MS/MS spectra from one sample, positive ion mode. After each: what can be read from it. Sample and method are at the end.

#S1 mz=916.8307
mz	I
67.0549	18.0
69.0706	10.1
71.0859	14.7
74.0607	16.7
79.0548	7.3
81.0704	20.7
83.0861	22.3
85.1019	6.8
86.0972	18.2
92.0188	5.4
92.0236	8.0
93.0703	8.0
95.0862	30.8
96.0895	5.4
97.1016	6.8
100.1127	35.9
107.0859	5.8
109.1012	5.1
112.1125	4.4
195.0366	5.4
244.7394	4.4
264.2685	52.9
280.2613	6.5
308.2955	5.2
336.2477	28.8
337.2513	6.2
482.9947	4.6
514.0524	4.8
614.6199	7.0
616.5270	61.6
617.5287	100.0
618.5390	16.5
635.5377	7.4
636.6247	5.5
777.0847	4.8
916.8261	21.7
Low-mass fragments fit 109.1012 C8H13+, 107.0859 C8H11+, 100.1127 C6H14N+, 97.1016 C7H13+, 95.0862 C7H11+, 93.0703 C7H9+, 86.0972 C5H12N+, 85.1019 C6H13+, 83.0861 C6H11+, 81.0704 C6H9+, 79.0548 C6H7+, 74.0607 C3H8NO+, 71.0859 C5H11+, 69.0706 C5H9+, 67.0549 C5H7+. Retention 18.5 min.

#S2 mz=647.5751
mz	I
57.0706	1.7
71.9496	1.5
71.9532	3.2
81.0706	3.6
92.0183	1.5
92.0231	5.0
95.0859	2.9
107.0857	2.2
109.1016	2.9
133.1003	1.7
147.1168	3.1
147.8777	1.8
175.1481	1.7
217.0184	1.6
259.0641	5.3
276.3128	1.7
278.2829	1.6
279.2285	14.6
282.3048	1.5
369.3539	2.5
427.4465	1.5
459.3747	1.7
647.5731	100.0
Composition C43H76NaO2+; not identified further. This scan alone may not settle the call. Retention 19.5 min.

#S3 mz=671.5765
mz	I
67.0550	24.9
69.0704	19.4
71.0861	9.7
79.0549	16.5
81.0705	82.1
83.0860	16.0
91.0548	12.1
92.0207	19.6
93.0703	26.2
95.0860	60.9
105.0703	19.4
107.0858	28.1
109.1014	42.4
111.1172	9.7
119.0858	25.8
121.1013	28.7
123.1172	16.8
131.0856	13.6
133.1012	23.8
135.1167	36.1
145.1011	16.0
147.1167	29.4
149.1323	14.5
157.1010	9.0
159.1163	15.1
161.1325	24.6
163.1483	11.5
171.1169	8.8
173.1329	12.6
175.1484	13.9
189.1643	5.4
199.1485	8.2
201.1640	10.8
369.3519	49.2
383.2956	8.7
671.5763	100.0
A weak lead: CE 20:5, C47H74O2, [M+H]+. This ion alone may not settle the call. Retention 18.5 min.
Peak formulas, by exact mass: 671.5763 C47H75O2+ (precursor) | 383.2956 C26H39O2+ | 369.3519 C27H45+ | 201.1640 C15H21+ | 199.1485 C15H19+ | 189.1643 C14H21+ | 175.1484 C13H19+ | 173.1329 C13H17+ | 171.1169 C13H15+ | 163.1483 C12H19+ | 161.1325 C12H17+ | 157.1010 C12H13+ | 149.1323 C11H17+ | 147.1167 C11H15+ | 145.1011 C11H13+ | 135.1167 C10H15+ | 133.1012 C10H13+ | 131.0856 C10H11+ | 123.1172 C9H15+ | 121.1013 C9H13+ | 119.0858 C9H11+ | 111.1172 C8H15+ | 109.1014 C8H13+ | 107.0858 C8H11+ | 105.0703 C8H9+ | 95.0860 C7H11+ | 93.0703 C7H9+ | 91.0548 C7H7+ | 83.0860 C6H11+ | 81.0705 C6H9+ | 79.0549 C6H7+ | 71.0861 C5H11+ | 69.0704 C5H9+ | 67.0550 C5H7+

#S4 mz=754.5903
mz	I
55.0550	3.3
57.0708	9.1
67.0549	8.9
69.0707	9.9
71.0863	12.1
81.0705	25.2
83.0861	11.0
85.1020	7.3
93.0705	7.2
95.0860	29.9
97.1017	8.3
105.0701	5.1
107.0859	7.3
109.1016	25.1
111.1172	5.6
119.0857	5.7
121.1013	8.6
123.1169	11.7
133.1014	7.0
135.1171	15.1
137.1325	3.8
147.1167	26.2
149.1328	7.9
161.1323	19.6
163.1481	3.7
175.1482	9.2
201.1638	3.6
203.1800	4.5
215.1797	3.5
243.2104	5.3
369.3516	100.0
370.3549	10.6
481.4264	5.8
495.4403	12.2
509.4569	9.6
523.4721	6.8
Low-mass fragments fit 149.1328 C11H17+, 135.1171 C10H15+, 133.1014 C10H13+, 123.1169 C9H15+, 121.1013 C9H13+, 119.0857 C9H11+, 111.1172 C8H15+, 109.1016 C8H13+, 107.0859 C8H11+, 105.0701 C8H9+, 97.1017 C7H13+, 95.0860 C7H11+, 93.0705 C7H9+, 85.1020 C6H13+, 83.0861 C6H11+, 81.0705 C6H9+, 71.0863 C5H11+, 67.0549 C5H7+. Retention 17.8 min.

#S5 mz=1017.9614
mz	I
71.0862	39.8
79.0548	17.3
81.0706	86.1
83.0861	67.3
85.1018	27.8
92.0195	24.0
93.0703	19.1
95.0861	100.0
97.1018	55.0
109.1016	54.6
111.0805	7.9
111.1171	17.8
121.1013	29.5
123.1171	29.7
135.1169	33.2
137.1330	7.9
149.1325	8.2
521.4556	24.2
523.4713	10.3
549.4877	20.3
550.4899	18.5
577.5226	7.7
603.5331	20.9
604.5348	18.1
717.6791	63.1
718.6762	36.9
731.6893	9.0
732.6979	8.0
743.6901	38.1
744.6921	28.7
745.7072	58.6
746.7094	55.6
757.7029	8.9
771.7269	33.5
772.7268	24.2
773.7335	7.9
Tentative composition C65H126NO6+. Retention 20.2 min.

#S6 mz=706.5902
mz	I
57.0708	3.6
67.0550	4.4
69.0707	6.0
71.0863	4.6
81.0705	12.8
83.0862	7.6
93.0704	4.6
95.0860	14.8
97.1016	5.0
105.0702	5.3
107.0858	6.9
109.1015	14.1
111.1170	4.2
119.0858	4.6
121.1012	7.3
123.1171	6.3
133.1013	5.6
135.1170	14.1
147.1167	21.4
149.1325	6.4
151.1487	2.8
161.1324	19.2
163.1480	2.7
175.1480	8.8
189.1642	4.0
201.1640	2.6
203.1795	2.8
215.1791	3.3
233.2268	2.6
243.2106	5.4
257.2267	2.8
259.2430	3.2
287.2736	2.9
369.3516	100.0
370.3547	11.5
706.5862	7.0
Low-mass fragments fit 149.1325 C11H17+, 135.1170 C10H15+, 133.1013 C10H13+, 123.1171 C9H15+, 121.1012 C9H13+, 109.1015 C8H13+, 107.0858 C8H11+, 105.0702 C8H9+, 97.1016 C7H13+, 95.0860 C7H11+, 83.0862 C6H11+, 81.0705 C6H9+, 69.0707 C5H9+. Retention 18.2 min.

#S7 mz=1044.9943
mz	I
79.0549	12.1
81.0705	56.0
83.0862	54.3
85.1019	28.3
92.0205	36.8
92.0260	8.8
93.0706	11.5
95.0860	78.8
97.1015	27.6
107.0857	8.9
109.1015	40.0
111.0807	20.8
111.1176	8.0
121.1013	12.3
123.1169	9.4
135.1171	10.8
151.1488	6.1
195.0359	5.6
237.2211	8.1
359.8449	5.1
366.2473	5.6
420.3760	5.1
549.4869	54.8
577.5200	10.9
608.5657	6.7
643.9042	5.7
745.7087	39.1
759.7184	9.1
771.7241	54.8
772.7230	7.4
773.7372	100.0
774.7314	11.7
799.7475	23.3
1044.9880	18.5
Composition C67H130NO6+; not identified further. Class: Glycerolipids. Retention 20.5 min.
Peak formulas, by exact mass: 1044.9880 C67H130NO6+ (precursor) | 772.7230 C50H94NO4+ | 771.7241 C51H95O4+ | 745.7087 C49H93O4+ | 577.5200 C37H69O4+ | 151.1488 C11H19+ | 135.1171 C10H15+ | 123.1169 C9H15+ | 121.1013 C9H13+ | 111.1176 C8H15+ | 111.0807 C7H11O+ | 109.1015 C8H13+ | 107.0857 C8H11+ | 97.1015 C7H13+ | 95.0860 C7H11+ | 93.0706 C7H9+ | 85.1019 C6H13+ | 83.0862 C6H11+ | 81.0705 C6H9+ | 79.0549 C6H7+

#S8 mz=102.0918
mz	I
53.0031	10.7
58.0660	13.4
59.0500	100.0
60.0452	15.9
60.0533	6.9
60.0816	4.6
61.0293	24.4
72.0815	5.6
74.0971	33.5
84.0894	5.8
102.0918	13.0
Tentative composition C5H12NO+. Retention 21.7 min.
Peak formulas, by exact mass: 102.0918 C5H12NO+ (precursor) | 74.0971 C4H12N+ (CO lost) | 72.0815 C4H10N+ (CH2O lost) | 60.0816 C3H10N+ (C2H2O lost) | 60.0452 C2H6NO+ (C3H6 lost) | 59.0500 C3H7O+ (C2H5N lost) | 58.0660 C3H8N+ (C2H4O lost)

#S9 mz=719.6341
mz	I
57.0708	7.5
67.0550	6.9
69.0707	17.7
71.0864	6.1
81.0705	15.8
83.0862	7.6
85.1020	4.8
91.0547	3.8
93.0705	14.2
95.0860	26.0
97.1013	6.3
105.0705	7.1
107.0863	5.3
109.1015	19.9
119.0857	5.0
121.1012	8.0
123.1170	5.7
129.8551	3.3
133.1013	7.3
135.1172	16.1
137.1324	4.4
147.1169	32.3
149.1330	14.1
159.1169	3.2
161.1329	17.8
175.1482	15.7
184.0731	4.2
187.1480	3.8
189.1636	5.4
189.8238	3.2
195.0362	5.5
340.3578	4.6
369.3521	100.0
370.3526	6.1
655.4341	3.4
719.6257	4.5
Tentatively CCCCCc1oc(CCCCCCCCCCC(=O)OC2CCC3(C)C(=CCC4C3CCC3(C)C(C(C)CCCC(C)C)CCC43)C2)c(C)c1C or a related isomer (C49H82O3, [M+H]+). Retention 19.3 min.
Peak formulas, by exact mass: 369.3521 C27H45+ | 189.1636 C14H21+ | 175.1482 C13H19+ | 161.1329 C12H17+ | 149.1330 C11H17+ | 147.1169 C11H15+ | 137.1324 C10H17+ | 135.1172 C10H15+ | 133.1013 C10H13+ | 123.1170 C9H15+ | 121.1012 C9H13+ | 119.0857 C9H11+ | 109.1015 C8H13+ | 107.0863 C8H11+ | 105.0705 C8H9+ | 97.1013 C7H13+ | 95.0860 C7H11+ | 93.0705 C7H9+ | 85.1020 C6H13+ | 83.0862 C6H11+ | 81.0705 C6H9+ | 71.0864 C5H11+ | 69.0707 C5H9+ | 67.0550 C5H7+ | 57.0708 C4H9+
Candidates for C49H82O3 [M+H]+, with the chance of each: CCCCCc1oc(CCCCCCCCCCC(=O)OC2CCC3(C)C(=CCC4C3CCC3(C)C(C(C)CCCC(C)C)CCC43)C2)c(C)c1C 0.22 | CCCc1oc(CCCCCCCCCCCCC(=O)OC2CCC3(C)C(=CCC4C3CCC3(C)C(C(C)CCCC(C)C)CCC43)C2)c(C)c1C 0.11 | not listed 0.67

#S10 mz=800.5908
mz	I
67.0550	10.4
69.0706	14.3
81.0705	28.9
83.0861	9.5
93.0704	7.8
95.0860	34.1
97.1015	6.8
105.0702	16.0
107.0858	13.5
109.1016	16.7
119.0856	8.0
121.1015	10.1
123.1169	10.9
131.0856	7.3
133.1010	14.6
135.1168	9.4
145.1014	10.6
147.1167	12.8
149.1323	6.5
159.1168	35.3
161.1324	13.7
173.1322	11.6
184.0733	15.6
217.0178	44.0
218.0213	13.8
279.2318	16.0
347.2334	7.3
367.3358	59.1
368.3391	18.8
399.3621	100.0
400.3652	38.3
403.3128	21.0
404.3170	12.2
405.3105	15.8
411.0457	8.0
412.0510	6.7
Low-mass fragments fit 145.1014 C11H13+, 135.1168 C10H15+, 131.0856 C10H11+, 123.1169 C9H15+, 121.1015 C9H13+, 119.0856 C9H11+, 109.1016 C8H13+, 107.0858 C8H11+, 105.0702 C8H9+, 97.1015 C7H13+, 95.0860 C7H11+, 93.0704 C7H9+, 83.0861 C6H11+, 81.0705 C6H9+, 69.0706 C5H9+. Retention 18.0 min.

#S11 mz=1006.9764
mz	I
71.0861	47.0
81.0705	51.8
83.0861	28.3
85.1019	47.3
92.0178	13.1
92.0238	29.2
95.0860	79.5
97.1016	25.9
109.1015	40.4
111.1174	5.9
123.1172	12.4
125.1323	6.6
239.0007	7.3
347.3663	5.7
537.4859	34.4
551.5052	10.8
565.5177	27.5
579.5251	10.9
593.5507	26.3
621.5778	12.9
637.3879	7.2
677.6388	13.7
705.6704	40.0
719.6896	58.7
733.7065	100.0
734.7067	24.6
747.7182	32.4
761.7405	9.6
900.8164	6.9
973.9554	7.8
Composition C64H128NO6+; not identified further. Retention 20.6 min.
Peak formulas, by exact mass: 761.7405 C50H97O4+ | 734.7067 C47H92NO4+ | 593.5507 C38H73O4+ | 125.1323 C9H17+ | 123.1172 C9H15+ | 111.1174 C8H15+ | 109.1015 C8H13+ | 97.1016 C7H13+ | 95.0860 C7H11+ | 85.1019 C6H13+ | 83.0861 C6H11+ | 81.0705 C6H9+ | 71.0861 C5H11+

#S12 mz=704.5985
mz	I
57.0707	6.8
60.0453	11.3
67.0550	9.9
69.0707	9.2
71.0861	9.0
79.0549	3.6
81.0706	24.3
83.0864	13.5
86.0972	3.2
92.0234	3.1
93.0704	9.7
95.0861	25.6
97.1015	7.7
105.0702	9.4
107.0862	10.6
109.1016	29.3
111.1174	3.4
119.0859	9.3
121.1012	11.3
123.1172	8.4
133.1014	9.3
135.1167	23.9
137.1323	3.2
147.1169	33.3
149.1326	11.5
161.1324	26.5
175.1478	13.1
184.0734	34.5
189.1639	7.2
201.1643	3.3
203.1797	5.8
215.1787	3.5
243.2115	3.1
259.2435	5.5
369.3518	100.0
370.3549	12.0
Low-mass fragments fit 149.1326 C11H17+, 147.1169 C11H15+, 133.1014 C10H13+, 123.1172 C9H15+, 121.1012 C9H13+, 119.0859 C9H11+, 109.1016 C8H13+, 107.0862 C8H11+, 105.0702 C8H9+, 97.1015 C7H13+, 95.0861 C7H11+, 93.0704 C7H9+, 81.0706 C6H9+, 71.0861 C5H11+, 69.0707 C5H9+. Retention 17.4 min.

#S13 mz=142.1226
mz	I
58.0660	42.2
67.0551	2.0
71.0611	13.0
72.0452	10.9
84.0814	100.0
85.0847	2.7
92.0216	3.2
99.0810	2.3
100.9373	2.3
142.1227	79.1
Likely formula C8H15NO ([M+H]+, ion C8H16NO+). Retention 18.0 min.
Peak formulas, by exact mass: 142.1227 C8H16NO+ (precursor) | 84.0814 C5H10N+ (C3H6O lost) | 72.0452 C3H6NO+ (C5H10 lost) | 58.0660 C3H8N+ (C5H8O lost)

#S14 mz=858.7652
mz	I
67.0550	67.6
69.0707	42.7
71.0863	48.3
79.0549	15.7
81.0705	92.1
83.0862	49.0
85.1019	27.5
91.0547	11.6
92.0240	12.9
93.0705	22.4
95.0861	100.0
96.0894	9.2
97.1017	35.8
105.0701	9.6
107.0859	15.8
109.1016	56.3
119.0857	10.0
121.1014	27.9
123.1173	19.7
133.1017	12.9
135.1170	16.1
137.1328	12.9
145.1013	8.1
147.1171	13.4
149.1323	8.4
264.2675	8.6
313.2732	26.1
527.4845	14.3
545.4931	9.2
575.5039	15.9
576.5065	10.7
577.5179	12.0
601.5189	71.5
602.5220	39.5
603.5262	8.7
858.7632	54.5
Tentative composition C55H101O6+. Retention 18.6 min.

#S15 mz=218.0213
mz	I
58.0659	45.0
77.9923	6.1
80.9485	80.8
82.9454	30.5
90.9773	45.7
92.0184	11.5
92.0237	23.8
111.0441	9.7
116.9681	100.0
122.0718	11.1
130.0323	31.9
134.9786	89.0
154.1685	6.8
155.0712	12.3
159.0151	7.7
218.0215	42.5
Likely inorganic or metal-containing ion. Retention 21.5 min.

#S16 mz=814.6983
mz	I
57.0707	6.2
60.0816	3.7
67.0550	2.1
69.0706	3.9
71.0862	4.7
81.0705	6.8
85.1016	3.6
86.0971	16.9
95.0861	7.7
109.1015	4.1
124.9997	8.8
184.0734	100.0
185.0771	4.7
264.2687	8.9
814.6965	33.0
Low-mass fragments fit 95.0861 C7H11+, 86.0971 C5H12N+, 81.0705 C6H9+. Retention 18.4 min.

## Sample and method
Organism: Homo sapiens
MS platform: Q-Exactive MS
Study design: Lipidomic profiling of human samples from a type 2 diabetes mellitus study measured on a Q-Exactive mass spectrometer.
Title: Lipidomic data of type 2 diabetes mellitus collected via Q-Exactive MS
Keywords: metabolomics
